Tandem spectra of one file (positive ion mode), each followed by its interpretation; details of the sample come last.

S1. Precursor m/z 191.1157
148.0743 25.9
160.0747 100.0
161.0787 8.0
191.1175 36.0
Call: Likely formula C11H14N2O ([M+H]+, ion C11H15N2O+). Class: Indoles and derivatives. This scan alone may not settle the call. It comes off at 48 s.
Peak assignments: 148.0743 C9H10NO+ loss of C2H5N; 160.0747 C10H10NO+ loss of CH5N; 191.1175 C11H15N2O+ precursor
Candidates for C11H14N2O [M+H]+, with the chance of each: N-Methylserotonin, CNCCc1c[nH]c2ccc(O)cc12 (22%); Norpsilocin, CNCCc1c[nH]c2cccc(O)c12 (6%); alline, CN1CCC2(O)c3ccccc3NC12 (4%); something else (68%)

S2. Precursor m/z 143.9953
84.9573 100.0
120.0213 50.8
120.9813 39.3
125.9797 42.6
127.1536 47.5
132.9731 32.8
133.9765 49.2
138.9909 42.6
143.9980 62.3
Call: Reads as inorganic or metal-containing ion. This scan alone may not settle the call. It comes off at 49 s.

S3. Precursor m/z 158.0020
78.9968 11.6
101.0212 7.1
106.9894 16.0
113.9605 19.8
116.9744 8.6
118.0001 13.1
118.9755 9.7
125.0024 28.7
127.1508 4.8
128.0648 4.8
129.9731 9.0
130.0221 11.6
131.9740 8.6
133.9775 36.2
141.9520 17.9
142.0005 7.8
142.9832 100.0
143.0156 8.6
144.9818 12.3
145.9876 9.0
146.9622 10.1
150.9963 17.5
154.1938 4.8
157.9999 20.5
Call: Reads as inorganic or metal-containing ion. This scan alone may not settle the call. It comes off at 51 s.

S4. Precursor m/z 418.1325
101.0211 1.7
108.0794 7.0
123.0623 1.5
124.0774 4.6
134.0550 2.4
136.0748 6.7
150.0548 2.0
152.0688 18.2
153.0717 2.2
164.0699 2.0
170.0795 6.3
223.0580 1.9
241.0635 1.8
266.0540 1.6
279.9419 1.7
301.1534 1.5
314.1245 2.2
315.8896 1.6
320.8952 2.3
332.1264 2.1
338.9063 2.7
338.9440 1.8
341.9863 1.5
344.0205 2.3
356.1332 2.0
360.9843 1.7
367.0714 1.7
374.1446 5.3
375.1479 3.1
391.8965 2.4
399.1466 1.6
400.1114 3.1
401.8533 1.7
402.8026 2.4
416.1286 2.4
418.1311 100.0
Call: Best ion formula, uncertain: C17H24NO11+. It comes off at 54 s.
Peak assignments: 108.0794 C7H10N+; 124.0774 C7H10NO+; 136.0748 C8H10NO+; 150.0548 C8H8NO2+; 152.0688 C8H10NO2+; 164.0699 C9H10NO2+; 170.0795 C8H12NO3+; 223.0580 C11H11O5+ loss of C6H13NO6; 314.1245 C14H20NO7+ loss of C3H4O4; 356.1332 C16H22NO8+ loss of CH2O3; 374.1446 C16H24NO9+ loss of CO2
Candidates for C17H23NO11 [M+H]+, with the chance of each: Cc1ncc(COC2OC(COC(=O)CC(=O)O)C(O)C(O)C2O)c(CO)c1O (38%); something else (62%)

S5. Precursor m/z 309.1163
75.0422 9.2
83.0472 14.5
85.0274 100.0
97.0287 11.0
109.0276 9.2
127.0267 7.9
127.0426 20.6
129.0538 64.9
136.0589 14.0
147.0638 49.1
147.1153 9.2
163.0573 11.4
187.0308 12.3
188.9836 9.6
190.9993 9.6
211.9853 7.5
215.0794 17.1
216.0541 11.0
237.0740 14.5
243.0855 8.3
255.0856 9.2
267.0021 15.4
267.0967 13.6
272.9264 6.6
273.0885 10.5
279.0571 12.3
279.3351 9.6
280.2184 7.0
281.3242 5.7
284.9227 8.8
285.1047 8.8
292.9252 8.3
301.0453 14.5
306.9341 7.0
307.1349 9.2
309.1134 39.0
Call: Ion formula C12H21O9+; adduct and structure open. It comes off at 60 s.
Peak assignments: 75.0422 C3H7O2+; 83.0472 C5H7O+; 85.0274 C4H5O2+; 97.0287 C5H5O2+; 109.0276 C6H5O2+; 129.0538 C6H9O3+ loss of C6H12O6; 147.0638 C6H11O4+ loss of C6H10O5; 237.0740 C12H13O5+ loss of H8O4; 243.0855 C11H15O6+ loss of CH6O3; 255.0856 C12H15O6+ loss of 3 H2O
Candidates, with the chance of each: Neohesperidose, CC1OC(OC2C(O)OC(CO)C(O)C2O)C(O)C(O)C1O as [M+H-H2O]+ (25%); OCC1OC(OC2C3COC2C(O)CO3)C(O)C(O)C1O as [M+H]+ (8%); Robinose, CC1OC(OCC2OC(O)C(O)C(O)C2O)C(O)C(O)C1O as [M+H-H2O]+ (4%); something else (63%)

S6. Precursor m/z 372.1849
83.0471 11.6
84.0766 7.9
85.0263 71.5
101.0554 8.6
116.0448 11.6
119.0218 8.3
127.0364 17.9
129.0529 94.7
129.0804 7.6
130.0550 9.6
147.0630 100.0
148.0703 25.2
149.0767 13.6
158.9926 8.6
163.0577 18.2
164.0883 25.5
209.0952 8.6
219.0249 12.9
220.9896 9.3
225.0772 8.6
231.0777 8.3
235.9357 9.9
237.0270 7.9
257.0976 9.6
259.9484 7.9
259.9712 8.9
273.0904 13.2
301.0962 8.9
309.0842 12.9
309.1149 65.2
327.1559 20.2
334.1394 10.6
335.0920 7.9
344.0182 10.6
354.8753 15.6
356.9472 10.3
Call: Ion formula C14H30NO10+; adduct and structure open. This scan alone may not settle the call. Some main peaks are unassigned, so the spectrum may be mixed. It comes off at 60 s.

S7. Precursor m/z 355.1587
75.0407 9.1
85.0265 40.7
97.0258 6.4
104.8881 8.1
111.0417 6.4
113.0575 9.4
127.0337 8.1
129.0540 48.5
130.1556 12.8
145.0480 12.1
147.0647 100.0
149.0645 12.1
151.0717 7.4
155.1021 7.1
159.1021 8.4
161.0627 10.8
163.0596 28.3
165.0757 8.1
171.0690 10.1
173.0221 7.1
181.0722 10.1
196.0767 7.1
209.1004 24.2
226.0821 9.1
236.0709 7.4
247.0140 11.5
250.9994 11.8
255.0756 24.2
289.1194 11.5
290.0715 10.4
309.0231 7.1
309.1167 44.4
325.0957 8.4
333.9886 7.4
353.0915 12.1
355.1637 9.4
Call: Likely formula C14H26O10 ([M+H]+, ion C14H27O10+). It comes off at 60 s.
Peak assignments: 85.0265 C4H5O2+; 129.0540 C6H9O3+; 145.0480 C6H9O4+; 147.0647 C6H11O4+; 159.1021 C8H15O3+ loss of C6H12O7; 163.0596 C6H11O5+ loss of C8H16O5; 165.0757 C6H13O5+ loss of C8H14O5; 181.0722 C6H13O6+ loss of C8H14O4; 209.1004 C8H17O6+ loss of C6H10O4; 309.1167 C12H21O9+ loss of C2H6O
Candidates for C14H26O10 [M+H]+, with the chance of each: Ethyl rutinoside, CCOC1OC(COC2OC(C)C(O)C(O)C2O)C(O)C(O)C1O (21%); 3,6-di-O-methyl-glucopyranosyl-(1->4)-rhamnopyranose, COCC1OC(OC2C(C)OC(O)C(O)C2O)C(O)C(OC)C1O (4%); CCOC1CC(O)C(OC2C(CO)OC(O)C(O)C2O)OC1CO (4%); something else (71%)

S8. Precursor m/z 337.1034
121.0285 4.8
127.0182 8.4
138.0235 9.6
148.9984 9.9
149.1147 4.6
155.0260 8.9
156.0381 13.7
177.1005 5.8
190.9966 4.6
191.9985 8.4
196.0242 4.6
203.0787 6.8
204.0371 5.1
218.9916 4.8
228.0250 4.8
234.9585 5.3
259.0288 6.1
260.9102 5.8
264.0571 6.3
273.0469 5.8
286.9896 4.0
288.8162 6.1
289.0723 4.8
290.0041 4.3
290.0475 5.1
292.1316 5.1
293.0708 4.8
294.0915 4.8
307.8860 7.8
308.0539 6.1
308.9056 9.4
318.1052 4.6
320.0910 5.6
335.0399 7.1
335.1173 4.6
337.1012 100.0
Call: Best ion formula, uncertain: C18H18NaO5+. This ion alone may not settle the call. It comes off at 62 s.

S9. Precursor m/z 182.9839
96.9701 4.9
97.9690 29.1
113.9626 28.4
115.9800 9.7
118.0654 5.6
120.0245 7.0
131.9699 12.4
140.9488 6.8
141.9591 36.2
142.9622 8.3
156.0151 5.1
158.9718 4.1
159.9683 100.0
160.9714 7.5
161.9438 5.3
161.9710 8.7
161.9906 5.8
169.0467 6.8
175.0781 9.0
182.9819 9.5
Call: Reads as inorganic or metal-containing ion. It comes off at 64 s.

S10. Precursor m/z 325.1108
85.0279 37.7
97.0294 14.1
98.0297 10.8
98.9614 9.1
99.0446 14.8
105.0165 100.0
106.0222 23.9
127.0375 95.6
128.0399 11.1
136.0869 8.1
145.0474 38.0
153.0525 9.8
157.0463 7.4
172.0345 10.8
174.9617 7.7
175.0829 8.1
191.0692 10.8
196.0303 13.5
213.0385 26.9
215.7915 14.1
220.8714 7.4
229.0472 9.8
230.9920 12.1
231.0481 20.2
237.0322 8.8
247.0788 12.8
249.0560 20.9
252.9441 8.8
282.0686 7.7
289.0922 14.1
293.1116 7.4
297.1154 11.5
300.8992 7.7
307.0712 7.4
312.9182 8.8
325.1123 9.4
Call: Best ion formula, uncertain: C12H21O10+. It comes off at 64 s.
Peak assignments: 85.0279 C4H5O2+; 97.0294 C5H5O2+; 99.0446 C5H7O2+; 105.0165 C3H5O4+; 127.0375 C6H7O3+ loss of C6H14O7; 191.0692 C11H11O3+ loss of CH10O7; 213.0385 C9H9O6+ loss of C3H12O4; 231.0481 C9H11O7+ loss of C3H10O3; 247.0788 C10H15O7+ loss of C2H6O3; 289.0922 C12H17O8+ loss of 2 H2O; 297.1154 C11H21O9+ loss of CO; 325.1123 C12H21O10+ precursor

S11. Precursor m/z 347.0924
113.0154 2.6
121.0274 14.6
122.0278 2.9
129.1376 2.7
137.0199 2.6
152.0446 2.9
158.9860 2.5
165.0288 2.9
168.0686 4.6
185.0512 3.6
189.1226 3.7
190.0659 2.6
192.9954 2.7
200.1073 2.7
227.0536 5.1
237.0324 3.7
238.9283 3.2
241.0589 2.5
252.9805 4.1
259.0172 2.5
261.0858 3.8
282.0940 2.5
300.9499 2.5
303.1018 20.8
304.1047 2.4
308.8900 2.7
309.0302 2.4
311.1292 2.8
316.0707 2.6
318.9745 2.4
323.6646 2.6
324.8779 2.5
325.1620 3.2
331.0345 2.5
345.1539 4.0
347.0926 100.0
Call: Ion formula C12H20NaO10+; adduct and structure open. This ion alone may not settle the call. It comes off at 64 s.

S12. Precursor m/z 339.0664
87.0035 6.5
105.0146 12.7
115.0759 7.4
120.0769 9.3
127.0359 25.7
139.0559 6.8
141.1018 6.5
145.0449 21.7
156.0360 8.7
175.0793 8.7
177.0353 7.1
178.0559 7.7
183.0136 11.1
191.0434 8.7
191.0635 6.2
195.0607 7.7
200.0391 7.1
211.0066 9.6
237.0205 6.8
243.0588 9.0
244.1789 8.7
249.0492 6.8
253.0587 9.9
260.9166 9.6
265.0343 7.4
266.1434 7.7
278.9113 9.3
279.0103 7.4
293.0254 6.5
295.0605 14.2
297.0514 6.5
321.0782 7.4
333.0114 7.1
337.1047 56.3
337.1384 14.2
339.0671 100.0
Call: Best ion formula, uncertain: C13H16NaO9+. This ion alone may not settle the call. It comes off at 64 s.

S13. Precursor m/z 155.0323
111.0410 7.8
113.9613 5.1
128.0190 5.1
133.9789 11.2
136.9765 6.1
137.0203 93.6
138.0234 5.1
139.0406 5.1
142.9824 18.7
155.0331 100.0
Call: Best ion formula, uncertain: C7H7O4+. This scan alone may not settle the call. It comes off at 65 s.

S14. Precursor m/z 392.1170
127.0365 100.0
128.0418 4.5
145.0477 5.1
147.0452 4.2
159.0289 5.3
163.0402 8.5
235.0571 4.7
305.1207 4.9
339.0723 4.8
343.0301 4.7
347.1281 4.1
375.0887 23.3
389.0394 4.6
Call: Likely formula C15H18O11 ([M+NH4]+, ion C15H22NO11+). Some main peaks are unassigned, so the spectrum may be mixed. It comes off at 67 s.

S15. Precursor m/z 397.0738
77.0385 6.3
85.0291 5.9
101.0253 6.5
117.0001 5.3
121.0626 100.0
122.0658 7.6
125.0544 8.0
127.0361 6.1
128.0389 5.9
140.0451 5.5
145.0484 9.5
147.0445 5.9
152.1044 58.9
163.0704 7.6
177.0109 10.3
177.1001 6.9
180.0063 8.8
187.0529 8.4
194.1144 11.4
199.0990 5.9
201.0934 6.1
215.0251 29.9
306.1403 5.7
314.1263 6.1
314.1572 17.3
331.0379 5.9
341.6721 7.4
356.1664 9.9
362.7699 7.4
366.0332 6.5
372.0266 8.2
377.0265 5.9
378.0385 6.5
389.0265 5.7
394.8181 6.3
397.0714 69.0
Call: Best ion formula, uncertain: C15H18NaO11+. This scan alone may not settle the call. It comes off at 68 s.

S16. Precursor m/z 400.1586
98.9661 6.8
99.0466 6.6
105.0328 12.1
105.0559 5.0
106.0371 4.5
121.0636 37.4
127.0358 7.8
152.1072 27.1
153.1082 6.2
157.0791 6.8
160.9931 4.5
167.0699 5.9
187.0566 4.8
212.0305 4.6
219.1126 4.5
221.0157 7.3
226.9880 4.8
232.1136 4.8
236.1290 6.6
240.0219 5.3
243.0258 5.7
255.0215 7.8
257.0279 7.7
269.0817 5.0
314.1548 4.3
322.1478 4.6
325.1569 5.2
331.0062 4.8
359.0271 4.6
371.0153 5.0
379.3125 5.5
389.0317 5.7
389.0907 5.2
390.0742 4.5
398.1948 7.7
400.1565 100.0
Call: Ion formula C18H26NO9+; adduct and structure open. This scan alone may not settle the call. It comes off at 70 s.

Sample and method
Source: Citrus sinensis
Mass spectrometer: maXis 4G
Study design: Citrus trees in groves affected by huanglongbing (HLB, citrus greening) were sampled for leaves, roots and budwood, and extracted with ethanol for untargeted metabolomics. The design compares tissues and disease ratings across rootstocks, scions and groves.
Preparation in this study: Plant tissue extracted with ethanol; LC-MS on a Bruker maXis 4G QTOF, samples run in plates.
Health: Sick
Genotype: rootstock: Sour Orange
Material: Roots
Strain: Parson Brown
Hlb disease rating: 3
Dataset: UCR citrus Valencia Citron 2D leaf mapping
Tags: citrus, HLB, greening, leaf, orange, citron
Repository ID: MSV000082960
